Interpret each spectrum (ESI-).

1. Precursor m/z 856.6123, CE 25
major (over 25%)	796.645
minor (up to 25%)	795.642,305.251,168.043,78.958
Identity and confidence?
Tentative composition C47H87NO10P-. This scan alone may not settle the call. Much of the strong signal is not assigned to this ion. The spectrum may be mixed. Retention time: 702 s.

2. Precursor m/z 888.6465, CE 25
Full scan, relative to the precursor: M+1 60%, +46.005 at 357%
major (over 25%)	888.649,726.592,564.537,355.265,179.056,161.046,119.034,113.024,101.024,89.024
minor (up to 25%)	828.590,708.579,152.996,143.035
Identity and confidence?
Tentative composition C48H90NO13-. Retention time: 630 s.
Assigned peaks: 888.649: C48H90NO13- (precursor) | 726.592: C42H80NO8- | 708.579: C42H78NO7- | 564.537: C36H70NO3- | 355.265: C24H35O2- | 179.056: C6H11O6- | 161.046: C6H9O5- | 143.035: C6H7O4- | 113.024: C5H5O3-

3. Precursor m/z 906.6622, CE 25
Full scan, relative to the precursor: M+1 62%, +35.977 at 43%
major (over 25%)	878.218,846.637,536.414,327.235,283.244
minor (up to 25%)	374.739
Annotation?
The ion is C52H93NO9P-. Retention time: 760 s.

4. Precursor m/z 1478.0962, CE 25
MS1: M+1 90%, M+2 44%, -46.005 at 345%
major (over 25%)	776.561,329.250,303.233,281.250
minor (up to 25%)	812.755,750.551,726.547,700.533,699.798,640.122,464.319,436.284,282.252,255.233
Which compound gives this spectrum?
Tentative composition C84H155N2O14P2-. Another ion of the same compound would help confirm this. Retention time: 689 s.
Assigned peaks: 464.319: C30H42NO3- | 436.284: C21H43NO6P- | 303.233: C20H31O2- | 281.250: C18H33O2- | 255.233: C16H31O2-

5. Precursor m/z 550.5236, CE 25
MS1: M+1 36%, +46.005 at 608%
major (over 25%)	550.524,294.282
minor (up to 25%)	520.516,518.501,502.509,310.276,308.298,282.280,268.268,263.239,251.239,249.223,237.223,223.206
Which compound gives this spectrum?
Tentatively the lipid Cer 35:1;O2 (C35H69NO3, [M-H]-). Retention time: 682 s.
Assigned peaks: 550.524: C35H68NO3- (precursor) | 310.276: C19H36NO2- | 308.298: C20H38NO- | 294.282: C19H36NO- | 282.280: C18H36NO- | 263.239: C18H31O- | 251.239: C17H31O- | 249.223: C17H29O- | 237.223: C16H29O-

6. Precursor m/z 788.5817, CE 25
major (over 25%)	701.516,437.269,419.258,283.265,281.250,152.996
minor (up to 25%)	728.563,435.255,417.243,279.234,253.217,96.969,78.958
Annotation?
C43H83NO9P-; most likely C43H84NO9P as [M-H]-. No structure assigned. Likely class: Glycerophospholipids. The spectrum may be mixed. Retention time: 643 s.
Assigned peaks: 728.563: C41H79NO7P- (loss of C2H4O2) | 701.516: C39H74O8P- (loss of C4H9NO) | 437.269: C21H42O7P- | 419.258: C21H40O6P- | 417.243: C21H38O6P- | 283.265: C18H35O2- | 281.250: C18H33O2- | 279.234: C18H31O2- | 152.996: C3H6O5P-

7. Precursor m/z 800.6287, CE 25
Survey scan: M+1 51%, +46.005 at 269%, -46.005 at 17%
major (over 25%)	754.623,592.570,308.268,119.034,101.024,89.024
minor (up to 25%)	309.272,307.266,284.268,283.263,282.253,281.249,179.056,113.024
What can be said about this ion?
Tentative composition C45H86NO10-. Another ion of the same compound would help confirm this. Retention time: 728 s.
Assigned peaks: 754.623: C44H84NO8- (loss of CH2O2) | 592.570: C38H74NO3- | 307.266: C20H35O2- | 281.249: C18H33O2- | 179.056: C6H11O6- | 113.024: C5H5O3-

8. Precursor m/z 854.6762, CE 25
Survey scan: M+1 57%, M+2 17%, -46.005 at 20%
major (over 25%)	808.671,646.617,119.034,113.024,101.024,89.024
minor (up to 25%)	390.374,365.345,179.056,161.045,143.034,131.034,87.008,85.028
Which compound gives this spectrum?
Tentative composition C49H92NO10-. Another ion of the same compound would help confirm this. Retention time: 786 s.
Assigned peaks: 808.671: C48H90NO8- (loss of CH2O2) | 646.617: C42H80NO3- | 365.345: C24H45O2- | 179.056: C6H11O6- | 113.024: C5H5O3-

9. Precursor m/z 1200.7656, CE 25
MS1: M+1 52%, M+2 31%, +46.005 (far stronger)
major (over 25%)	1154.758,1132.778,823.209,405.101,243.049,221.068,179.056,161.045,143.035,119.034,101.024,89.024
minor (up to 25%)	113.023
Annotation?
Tentative composition C61H111NNaO20-. Another ion of the same compound would help confirm this. Retention time: 746 s.
Assigned peaks: 1154.758: C60H109NNaO18- (loss of CH2O2) | 1132.778: C60H110NO18- (loss of CHNaO2) | 405.101: C26H15NO4-• | 243.049: C8H12NaO7- | 221.068: C8H13O7- | 179.056: C6H11O6- | 161.045: C6H9O5- | 143.035: C6H7O4- | 101.024: C4H5O3-

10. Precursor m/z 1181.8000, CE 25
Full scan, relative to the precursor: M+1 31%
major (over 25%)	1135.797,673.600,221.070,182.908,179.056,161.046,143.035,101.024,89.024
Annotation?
The ion is C61H114NO20-. Likely class: Sphingolipids. The selected precursor is its M+1 isotope peak. Retention time: 765 s.

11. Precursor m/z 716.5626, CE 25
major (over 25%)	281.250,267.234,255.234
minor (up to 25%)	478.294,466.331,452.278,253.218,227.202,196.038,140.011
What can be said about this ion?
Tentatively the lipid PC O-32:1 (C40H80NO7P, [M-H]-). The spectrum may be mixed. Retention time: 648 s.
Assigned peaks: 281.250: C18H33O2- | 267.234: C17H31O2- | 255.234: C16H31O2- | 253.218: C16H29O2-

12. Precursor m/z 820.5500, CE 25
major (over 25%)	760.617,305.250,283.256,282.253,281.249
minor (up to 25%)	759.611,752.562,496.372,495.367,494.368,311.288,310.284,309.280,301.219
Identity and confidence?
Tentative composition C44H80NNaO9P-. Another ion of the same compound would help confirm this. The spectrum may be mixed. Retention time: 745 s.

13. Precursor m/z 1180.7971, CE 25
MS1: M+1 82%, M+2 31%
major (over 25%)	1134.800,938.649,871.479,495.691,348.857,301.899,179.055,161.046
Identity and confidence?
Tentative composition C61H114NO20-. Retention time: 772 s.

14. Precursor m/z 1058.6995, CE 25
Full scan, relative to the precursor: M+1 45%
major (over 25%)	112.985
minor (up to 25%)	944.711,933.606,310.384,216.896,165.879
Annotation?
Tentative composition C54H101NNaO17-. Another ion of the same compound would help confirm this. Retention time: 765 s.
Assigned peaks: 112.985: C2H2NaO4-

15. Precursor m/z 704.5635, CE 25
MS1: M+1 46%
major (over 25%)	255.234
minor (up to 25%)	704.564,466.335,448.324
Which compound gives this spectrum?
C39H79NO7P-; most likely C39H80NO7P as [M-H]-. No structure assigned. Likely class: Glycerophospholipids. Retention time: 768 s.
Assigned peaks: 704.564: C39H79NO7P- (precursor) | 255.234: C16H31O2-

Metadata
Source: Homo sapiens
Acquired on: ABI Sciex 6600 TripleTOF
Study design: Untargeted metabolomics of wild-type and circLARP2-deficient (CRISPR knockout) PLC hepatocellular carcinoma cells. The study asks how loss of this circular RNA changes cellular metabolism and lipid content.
Sample: material: Cultured cells; genotype: circLARP2 knockout; strain: PLC/PRF/5 (PLC) hepatocellular carcinoma cell line; chromatography: HILIC; ACQUITY UPLC BEH Amide (100 x 2.1mm,1.7um)
Data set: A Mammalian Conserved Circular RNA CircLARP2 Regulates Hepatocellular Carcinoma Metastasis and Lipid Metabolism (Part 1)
